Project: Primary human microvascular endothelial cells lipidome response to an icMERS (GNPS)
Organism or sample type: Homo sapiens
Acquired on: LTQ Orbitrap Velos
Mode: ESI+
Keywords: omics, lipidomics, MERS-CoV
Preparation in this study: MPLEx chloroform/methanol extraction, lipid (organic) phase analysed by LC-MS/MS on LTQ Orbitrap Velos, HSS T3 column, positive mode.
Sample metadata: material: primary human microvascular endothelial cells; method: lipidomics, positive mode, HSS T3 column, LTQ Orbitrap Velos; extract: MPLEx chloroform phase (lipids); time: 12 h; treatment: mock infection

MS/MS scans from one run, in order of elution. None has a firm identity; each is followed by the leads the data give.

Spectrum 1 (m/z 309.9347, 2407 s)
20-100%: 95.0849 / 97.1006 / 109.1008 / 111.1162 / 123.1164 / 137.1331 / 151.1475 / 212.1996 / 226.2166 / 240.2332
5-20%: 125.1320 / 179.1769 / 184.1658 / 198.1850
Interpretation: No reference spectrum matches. No formula scored well. Low-mass fragments fit 109.1008 C8H13+, 97.1006 C7H13+, 95.0849 C7H11+.

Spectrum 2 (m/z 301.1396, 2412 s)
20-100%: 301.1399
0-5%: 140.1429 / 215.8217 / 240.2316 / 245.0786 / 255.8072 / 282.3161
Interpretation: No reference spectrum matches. No formula scored well. Precursor loses C4H8 to 245.0786. Low-mass fragments fit 140.1429 C9H18N+.

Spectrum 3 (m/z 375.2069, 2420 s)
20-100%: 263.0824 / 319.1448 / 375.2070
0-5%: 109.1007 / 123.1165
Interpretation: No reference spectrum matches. Candidate ion formulas, none certain: C23H32ClO2+ (100% of fragment height). Precursor loses C4H8 to 319.1448.

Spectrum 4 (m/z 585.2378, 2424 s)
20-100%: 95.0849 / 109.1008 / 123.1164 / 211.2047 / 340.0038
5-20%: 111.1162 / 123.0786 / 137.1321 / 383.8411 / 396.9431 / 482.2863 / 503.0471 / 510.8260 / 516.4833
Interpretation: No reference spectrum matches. Candidate ion formulas, none certain: C26H41N4O7S2+ (70% of fragment height). Low-mass fragments fit 137.1321 C10H17+, 123.1164 C9H15+, 111.1162 C8H15+, 109.1008 C8H13+, 95.0849 C7H11+.

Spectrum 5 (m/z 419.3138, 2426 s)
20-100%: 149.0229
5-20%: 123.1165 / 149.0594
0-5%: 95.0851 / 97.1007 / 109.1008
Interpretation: Fragments: 149.0229 C8H5O3+, 123.1165 C9H15+. [M+H]+ of C26H42O4; a weak lead is Diisononyl phthalate, CC(C)CCCCCCOC(=O)c1ccccc1C(=O)OCCCCCCC(C)C or something close to it. Estimated probability 0.59.
Possible structures for C26H42O4 [M+H]+ (probability): Diisononyl phthalate, CC(C)CCCCCCOC(=O)c1ccccc1C(=O)OCCCCCCC(C)C 0.59; Octyl decyl phthalate, CCCCCCCCCCOC(=O)c1ccccc1C(=O)OCCCCCCCC 0.03; Dinonyl phthalate, CCCCCCCCCOC(=O)c1ccccc1C(=O)OCCCCCCCCC 0.03; none of these 0.35

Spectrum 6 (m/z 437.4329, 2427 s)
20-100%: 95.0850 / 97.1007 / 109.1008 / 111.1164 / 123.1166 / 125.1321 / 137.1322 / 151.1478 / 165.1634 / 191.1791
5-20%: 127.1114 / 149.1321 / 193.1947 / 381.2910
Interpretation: Likely formula C29H56O2 ([M+H]+, ion C29H57O2+). Estimated probability 0.86.

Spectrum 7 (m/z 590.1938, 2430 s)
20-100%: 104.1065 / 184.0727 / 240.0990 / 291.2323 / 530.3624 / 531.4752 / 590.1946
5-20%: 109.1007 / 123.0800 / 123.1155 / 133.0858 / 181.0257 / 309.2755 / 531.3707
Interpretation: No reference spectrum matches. No formula scored well. Low-mass fragments fit 133.0858 C6H13O3+, 123.0800 C8H11O+, 109.1007 C8H13+, 104.1065 C5H14NO+.

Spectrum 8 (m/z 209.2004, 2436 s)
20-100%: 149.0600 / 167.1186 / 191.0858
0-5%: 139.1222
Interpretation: The ion is C13H25N2+. A better scan would help confirm this. Much of the strong signal is not assigned to this ion.

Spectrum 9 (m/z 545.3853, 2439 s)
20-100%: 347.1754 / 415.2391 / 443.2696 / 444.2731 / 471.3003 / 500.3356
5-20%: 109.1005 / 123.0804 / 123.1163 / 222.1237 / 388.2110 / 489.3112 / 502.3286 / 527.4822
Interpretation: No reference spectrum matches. No formula scored well. Low-mass fragments fit 123.1163 C9H15+, 123.0804 C8H11O+, 109.1005 C8H13+.

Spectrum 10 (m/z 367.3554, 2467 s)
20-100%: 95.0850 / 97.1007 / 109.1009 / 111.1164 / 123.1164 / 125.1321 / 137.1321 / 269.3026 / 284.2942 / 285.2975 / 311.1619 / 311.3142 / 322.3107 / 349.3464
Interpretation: Likely formula C24H46O2 ([M+H]+, ion C24H47O2+). Estimated probability 0.73.

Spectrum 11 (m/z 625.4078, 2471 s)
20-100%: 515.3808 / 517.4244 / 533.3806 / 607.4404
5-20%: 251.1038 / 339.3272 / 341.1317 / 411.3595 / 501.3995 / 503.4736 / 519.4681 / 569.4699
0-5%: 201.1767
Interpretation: Tentative composition C38H57O7+. This ion alone may not settle the call. Much of the strong signal is not assigned to this ion.

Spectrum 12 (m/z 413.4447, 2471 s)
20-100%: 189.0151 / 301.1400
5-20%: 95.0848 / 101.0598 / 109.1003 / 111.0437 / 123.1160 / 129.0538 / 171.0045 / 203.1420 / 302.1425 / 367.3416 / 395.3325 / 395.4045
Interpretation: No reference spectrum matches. No formula scored well. Low-mass fragments fit 123.1160 C9H15+, 111.0437 C6H7O2+, 109.1003 C8H13+, 101.0598 C5H9O2+, 95.0848 C7H11+.

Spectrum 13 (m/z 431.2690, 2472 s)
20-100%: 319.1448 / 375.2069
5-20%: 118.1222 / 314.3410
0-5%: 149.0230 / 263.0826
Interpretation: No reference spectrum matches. No formula scored well. Precursor loses C4H8 to 375.2069. Low-mass fragments fit 118.1222 C6H16NO+.

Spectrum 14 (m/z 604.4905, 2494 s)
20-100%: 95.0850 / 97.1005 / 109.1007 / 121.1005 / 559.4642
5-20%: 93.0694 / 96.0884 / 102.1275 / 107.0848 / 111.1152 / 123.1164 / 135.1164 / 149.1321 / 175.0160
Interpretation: Peaks explained: 135.1164 C10H15+, 121.1005 C9H13+, 109.1007 C8H13+, 107.0848 C8H11+, 97.1005 C7H13+, 95.0850 C7H11+. Tentative composition C37H66NO5+. Estimated probability 0.51.

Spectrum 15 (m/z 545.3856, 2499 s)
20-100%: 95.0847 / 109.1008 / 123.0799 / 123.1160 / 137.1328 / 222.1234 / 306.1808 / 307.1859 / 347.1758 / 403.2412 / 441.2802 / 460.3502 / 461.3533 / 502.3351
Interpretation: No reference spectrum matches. No formula scored well. Low-mass fragments fit 137.1328 C10H17+, 123.1160 C9H15+, 123.0799 C8H11O+, 109.1008 C8H13+, 95.0847 C7H11+.

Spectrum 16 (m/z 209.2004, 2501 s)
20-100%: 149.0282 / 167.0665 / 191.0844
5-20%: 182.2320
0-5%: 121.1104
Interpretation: The ion is C13H25N2+. A better scan would help confirm this. Much of the strong signal is not assigned to this ion.

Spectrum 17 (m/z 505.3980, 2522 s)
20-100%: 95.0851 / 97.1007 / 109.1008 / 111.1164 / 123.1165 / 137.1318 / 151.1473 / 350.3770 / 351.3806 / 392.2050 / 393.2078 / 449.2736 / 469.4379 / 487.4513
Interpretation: Tentative composition C30H53N2O4+. Estimated probability 0.61.

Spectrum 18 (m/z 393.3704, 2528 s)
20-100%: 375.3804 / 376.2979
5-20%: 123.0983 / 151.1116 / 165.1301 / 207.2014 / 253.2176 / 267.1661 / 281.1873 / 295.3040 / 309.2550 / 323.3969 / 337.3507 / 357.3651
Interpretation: Tentative composition C26H49O2+. A better scan would help confirm this. Much of the strong signal is not assigned to this ion.

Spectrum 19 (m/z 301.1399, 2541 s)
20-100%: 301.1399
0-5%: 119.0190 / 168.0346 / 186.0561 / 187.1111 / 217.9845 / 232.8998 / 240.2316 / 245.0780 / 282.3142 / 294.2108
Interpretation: Tentative composition C16H22NaO4+. A better scan would help confirm this.

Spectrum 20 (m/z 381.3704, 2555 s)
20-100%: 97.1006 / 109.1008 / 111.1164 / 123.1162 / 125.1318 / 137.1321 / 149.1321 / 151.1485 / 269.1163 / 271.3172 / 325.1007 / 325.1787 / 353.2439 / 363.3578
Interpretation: Tentative composition C25H49O2+. A better scan would help confirm this.

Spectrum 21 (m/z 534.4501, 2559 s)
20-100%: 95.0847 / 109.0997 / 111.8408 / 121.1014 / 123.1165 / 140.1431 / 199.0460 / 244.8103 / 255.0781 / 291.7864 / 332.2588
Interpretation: Peaks explained: 123.1165 C9H15+, 121.1014 C9H13+. Tentative composition C33H60NO4+.

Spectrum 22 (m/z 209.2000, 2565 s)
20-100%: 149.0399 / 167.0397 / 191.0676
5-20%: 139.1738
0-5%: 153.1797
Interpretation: The ion is C13H25N2+. A better scan would help confirm this. Much of the strong signal is not assigned to this ion.

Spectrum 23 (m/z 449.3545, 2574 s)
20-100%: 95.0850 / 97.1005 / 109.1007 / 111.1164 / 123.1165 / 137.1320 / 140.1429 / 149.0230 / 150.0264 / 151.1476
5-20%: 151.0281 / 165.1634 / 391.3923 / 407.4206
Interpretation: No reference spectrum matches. No formula scored well. Low-mass fragments fit 151.1476 C11H19+, 137.1320 C10H17+, 123.1165 C9H15+, 109.1007 C8H13+, 95.0850 C7H11+.

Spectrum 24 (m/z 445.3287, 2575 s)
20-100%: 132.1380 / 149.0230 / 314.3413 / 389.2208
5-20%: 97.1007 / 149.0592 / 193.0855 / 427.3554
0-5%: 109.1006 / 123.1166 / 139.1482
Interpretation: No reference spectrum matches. No formula scored well. Low-mass fragments fit 132.1380 C7H18NO+, 97.1007 C7H13+.

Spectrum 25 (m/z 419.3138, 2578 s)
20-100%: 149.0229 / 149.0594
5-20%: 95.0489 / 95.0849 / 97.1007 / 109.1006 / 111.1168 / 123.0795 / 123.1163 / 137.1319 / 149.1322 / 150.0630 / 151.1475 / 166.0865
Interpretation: Likely formula C26H42O4 ([M+H]+, ion C26H43O4+). Estimated probability 0.89.

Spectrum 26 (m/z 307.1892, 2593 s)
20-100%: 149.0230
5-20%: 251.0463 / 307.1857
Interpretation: Likely formula C18H26O4 ([M+H]+, ion C18H27O4+). Estimated probability 0.99.
Possible structures for C18H26O4 [M+H]+ (probability): Dipentyl phthalate, CCCCCOC(=O)c1ccccc1C(=O)OCCCCC 0.30; Diisopentyl phthalate, CC(C)CCOC(=O)c1ccccc1C(=O)OCCC(C)C 0.04; 1-O-butyl 2-O-hexyl benzene-1,2-dicarboxylate, CCCCCCOC(=O)c1ccccc1C(=O)OCCCC 0.03; none of these 0.63

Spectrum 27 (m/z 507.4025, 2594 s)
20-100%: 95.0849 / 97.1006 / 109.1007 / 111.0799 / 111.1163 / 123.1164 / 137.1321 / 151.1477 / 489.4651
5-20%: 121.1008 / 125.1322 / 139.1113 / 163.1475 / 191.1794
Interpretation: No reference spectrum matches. No formula scored well. Low-mass fragments fit 151.1477 C11H19+, 123.1164 C9H15+, 111.1163 C8H15+, 109.1007 C8H13+, 95.0849 C7H11+.

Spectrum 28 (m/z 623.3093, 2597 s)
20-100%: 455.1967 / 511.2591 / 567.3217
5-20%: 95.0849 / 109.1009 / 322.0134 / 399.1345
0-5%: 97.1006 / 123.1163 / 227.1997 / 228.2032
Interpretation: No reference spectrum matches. No formula scored well. Low-mass fragments fit 109.1009 C8H13+, 95.0849 C7H11+.

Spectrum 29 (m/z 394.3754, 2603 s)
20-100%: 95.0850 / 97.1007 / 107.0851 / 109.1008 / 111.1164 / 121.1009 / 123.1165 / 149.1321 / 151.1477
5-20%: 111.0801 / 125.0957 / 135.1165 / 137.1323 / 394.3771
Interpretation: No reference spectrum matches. No formula scored well. Low-mass fragments fit 149.1321 C11H17+, 123.1165 C9H15+, 109.1008 C8H13+, 97.1007 C7H13+, 95.0850 C7H11+.
